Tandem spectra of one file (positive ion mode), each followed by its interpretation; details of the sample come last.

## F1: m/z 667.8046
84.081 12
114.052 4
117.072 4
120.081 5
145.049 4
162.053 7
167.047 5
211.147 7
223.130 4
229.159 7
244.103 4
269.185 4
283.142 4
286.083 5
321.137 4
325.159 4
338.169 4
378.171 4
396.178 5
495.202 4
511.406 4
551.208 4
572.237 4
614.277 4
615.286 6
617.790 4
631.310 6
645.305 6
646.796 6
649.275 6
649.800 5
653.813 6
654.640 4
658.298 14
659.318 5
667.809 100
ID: By mass alone: 120.081 C8H10N+, 84.081 C5H10N+. No confident formula. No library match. tR 3.4 min.

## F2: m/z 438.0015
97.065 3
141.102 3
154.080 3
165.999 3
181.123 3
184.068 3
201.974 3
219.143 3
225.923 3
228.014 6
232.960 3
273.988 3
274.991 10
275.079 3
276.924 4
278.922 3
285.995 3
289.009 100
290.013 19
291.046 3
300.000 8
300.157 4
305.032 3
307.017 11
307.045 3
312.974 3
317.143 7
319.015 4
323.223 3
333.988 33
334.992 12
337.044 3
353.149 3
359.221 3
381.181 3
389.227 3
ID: No confident formula. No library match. tR 6.2 min.

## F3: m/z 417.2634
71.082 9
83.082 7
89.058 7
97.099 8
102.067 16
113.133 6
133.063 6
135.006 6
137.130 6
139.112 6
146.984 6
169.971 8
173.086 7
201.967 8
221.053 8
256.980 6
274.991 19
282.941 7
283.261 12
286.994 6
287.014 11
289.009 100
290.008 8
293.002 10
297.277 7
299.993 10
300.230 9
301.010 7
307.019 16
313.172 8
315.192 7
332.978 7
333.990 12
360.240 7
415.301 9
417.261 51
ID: By mass alone: 139.112 C9H15O+, 113.133 C8H17+. No confident formula. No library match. tR 6.9 min.

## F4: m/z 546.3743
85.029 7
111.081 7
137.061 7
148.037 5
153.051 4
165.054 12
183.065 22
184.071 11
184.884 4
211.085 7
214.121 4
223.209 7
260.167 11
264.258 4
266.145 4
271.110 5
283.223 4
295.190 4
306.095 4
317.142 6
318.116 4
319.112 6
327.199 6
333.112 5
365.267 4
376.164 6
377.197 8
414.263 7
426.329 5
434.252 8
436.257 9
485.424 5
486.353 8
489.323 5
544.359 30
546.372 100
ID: Losses from the precursor: C2H4O2 to 486.353. By mass alone: 111.081 C7H11O+, 85.029 C4H5O2+. No confident formula. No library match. tR 9.6 min.

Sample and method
Organism or sample type: Pseudomonas aeruginosa
Instrument: impact
Medium: SCFM1 artificial sputum medium
Strain: PAO1
Setting: static 24-well plate, 37 C
Porcine gastric mucin: none
Time: 72 h
Project: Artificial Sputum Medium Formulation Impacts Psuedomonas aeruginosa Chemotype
Keywords: artificial sputum medium, ASM, Biofilm
